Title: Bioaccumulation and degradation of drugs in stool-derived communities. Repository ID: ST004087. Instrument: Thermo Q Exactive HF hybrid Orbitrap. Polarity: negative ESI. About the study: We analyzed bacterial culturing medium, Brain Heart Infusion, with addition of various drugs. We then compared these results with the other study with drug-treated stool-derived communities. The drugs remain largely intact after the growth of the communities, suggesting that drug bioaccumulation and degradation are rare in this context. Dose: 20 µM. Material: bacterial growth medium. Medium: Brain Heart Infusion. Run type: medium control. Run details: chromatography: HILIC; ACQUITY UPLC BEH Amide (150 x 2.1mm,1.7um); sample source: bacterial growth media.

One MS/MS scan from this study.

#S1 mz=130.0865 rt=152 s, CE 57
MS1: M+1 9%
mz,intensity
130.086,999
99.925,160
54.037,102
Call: Tentative composition C6H12NO2-. A better scan would help confirm this.
